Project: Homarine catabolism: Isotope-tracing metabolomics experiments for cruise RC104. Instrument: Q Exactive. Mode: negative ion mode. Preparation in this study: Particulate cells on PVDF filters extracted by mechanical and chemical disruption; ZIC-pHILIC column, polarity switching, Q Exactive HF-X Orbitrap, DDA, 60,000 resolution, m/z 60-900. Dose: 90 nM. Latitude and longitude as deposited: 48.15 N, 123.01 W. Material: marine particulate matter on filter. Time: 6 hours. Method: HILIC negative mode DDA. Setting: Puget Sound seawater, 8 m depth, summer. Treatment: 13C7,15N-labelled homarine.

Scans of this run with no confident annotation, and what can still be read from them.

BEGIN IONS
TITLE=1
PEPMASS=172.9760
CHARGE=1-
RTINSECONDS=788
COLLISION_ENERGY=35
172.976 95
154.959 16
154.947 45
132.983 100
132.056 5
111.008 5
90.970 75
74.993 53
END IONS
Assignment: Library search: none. No confident formula. Low-mass fragments fit 111.008 C5H3O3-.

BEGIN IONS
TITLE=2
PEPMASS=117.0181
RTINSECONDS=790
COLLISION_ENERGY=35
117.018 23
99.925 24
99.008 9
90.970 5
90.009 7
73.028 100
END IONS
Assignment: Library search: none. No confident formula. Neutral losses: CO2 to 73.028. Low-mass fragments fit 99.008 C4H3O3-, 73.028 C3H5O2-.

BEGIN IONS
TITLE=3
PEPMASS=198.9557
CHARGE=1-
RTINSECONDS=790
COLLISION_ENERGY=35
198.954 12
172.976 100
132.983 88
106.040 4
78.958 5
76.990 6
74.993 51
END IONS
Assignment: Likely inorganic or metal-containing ion.

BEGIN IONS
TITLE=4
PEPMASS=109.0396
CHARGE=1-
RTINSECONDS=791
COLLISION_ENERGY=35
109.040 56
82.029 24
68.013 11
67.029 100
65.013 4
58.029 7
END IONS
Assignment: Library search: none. No confident formula. Neutral losses: HCN to 82.029, C2H2O to 67.029. Low-mass fragments fit 82.029 C4H4NO-, 68.013 C3H2NO-, 67.029 C3H3N2-.

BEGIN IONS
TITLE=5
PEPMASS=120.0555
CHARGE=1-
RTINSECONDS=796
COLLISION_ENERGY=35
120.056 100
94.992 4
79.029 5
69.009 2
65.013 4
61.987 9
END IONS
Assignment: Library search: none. No confident formula. Low-mass fragments fit 79.029 C4H3N2-.

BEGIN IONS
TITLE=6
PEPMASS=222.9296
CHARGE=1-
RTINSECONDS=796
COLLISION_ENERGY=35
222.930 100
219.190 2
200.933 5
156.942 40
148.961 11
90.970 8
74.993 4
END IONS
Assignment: Likely inorganic or metal-containing ion.

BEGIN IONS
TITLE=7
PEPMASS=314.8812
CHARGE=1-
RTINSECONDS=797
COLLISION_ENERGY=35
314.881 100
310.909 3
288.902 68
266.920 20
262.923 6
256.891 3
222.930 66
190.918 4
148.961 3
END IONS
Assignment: Likely inorganic or metal-containing ion.

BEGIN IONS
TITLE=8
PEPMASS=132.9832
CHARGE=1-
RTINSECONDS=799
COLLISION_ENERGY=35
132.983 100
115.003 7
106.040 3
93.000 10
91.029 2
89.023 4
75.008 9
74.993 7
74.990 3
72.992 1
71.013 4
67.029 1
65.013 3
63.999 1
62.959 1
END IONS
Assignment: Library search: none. No confident formula. Low-mass fragments fit 72.992 C2HO3-, 71.013 C3H3O2-.

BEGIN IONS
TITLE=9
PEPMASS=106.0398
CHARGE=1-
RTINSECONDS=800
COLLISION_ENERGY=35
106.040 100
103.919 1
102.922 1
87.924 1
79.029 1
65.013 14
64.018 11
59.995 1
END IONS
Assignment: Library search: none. No confident formula. Low-mass fragments fit 79.029 C4H3N2-, 64.018 C4H2N-.

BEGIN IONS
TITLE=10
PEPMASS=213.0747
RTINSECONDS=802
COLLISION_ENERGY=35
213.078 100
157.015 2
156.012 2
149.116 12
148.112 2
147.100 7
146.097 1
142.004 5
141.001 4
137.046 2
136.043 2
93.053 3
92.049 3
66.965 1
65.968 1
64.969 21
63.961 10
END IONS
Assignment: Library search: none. No confident formula. Low-mass fragments fit 92.049 C6H6N-. The spectrum may be mixed.

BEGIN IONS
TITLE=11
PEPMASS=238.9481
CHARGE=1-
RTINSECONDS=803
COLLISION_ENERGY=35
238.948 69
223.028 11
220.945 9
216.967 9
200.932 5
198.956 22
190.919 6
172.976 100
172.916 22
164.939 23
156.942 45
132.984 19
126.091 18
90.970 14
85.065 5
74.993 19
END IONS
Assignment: Likely inorganic or metal-containing ion.

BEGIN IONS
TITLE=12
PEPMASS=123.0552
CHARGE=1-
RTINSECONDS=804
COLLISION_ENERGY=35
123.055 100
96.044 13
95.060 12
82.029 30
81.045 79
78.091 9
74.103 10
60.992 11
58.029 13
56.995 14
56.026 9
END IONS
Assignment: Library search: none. No confident formula. Neutral losses: HCN to 96.044, CO to 95.060, C2H2O to 81.045. Low-mass fragments fit 96.044 C5H6NO-, 95.060 C5H7N2-, 82.029 C4H4NO-, 81.045 C4H5N2-.

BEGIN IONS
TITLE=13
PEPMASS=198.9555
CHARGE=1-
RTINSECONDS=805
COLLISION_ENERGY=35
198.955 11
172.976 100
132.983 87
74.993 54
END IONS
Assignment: Likely inorganic or metal-containing ion.

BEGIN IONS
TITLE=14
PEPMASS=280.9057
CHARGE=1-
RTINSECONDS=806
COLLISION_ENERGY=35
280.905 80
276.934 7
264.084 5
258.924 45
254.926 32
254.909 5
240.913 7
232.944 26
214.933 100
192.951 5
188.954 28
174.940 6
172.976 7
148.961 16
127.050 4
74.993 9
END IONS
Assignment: Likely inorganic or metal-containing ion.

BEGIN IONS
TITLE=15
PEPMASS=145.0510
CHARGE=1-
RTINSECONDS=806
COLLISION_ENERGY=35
145.051 41 C7H5N4- precursor
141.997 5
118.040 100 C6H4N3-
105.032 6
101.060 7
100.925 10
84.050 6
77.013 9 C4HN2-
65.013 6 C3HN2-
END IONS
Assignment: Ion formula probably C7H5N4-.

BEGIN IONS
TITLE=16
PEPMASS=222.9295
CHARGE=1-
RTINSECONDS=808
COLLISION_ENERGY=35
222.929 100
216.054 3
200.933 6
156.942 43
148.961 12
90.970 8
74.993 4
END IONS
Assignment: Likely inorganic or metal-containing ion.

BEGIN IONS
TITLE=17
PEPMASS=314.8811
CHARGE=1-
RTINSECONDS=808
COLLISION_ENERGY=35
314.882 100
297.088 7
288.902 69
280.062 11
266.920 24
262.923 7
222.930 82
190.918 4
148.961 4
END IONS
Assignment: Likely inorganic or metal-containing ion. This scan alone may not settle the call.

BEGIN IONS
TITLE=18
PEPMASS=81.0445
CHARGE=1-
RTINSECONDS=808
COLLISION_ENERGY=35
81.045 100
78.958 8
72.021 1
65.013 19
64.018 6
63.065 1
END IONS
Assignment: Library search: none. No confident formula. Neutral losses: NH3 to 64.018. Low-mass fragments fit 64.018 C4H2N-.

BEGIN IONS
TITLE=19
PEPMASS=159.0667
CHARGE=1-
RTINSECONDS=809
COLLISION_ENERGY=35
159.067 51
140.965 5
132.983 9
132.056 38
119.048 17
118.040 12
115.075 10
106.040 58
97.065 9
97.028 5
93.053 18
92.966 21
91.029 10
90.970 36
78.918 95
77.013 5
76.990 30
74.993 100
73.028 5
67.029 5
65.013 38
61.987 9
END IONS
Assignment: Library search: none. No confident formula. Neutral losses: CO2 to 115.075. Low-mass fragments fit 132.056 C7H6N3-, 118.040 C6H4N3-, 115.075 C6H11O2-, 106.040 C5H4N3-, 97.065 C6H9O-, 91.029 C5H3N2-.

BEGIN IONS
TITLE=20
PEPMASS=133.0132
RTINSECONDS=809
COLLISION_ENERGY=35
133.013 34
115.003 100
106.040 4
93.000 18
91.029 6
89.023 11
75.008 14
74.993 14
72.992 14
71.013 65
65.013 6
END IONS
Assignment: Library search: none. No confident formula. Neutral losses: H2O to 115.003. Low-mass fragments fit 115.003 C4H3O4-, 89.023 C3H5O3-, 75.008 C2H3O3-, 72.992 C2HO3-, 71.013 C3H3O2-. The spectrum may be mixed.

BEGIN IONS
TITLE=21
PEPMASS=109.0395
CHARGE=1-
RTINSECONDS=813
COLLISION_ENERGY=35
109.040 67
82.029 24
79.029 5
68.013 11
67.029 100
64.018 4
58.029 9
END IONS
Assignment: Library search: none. No confident formula. Neutral losses: HCN to 82.029, C2H2O to 67.029. Low-mass fragments fit 82.029 C4H4NO-, 79.029 C4H3N2-, 68.013 C3H2NO-, 67.029 C3H3N2-.

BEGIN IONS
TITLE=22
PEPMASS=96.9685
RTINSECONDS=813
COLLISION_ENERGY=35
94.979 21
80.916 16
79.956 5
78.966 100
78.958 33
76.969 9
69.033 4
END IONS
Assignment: Likely inorganic or metal-containing ion.
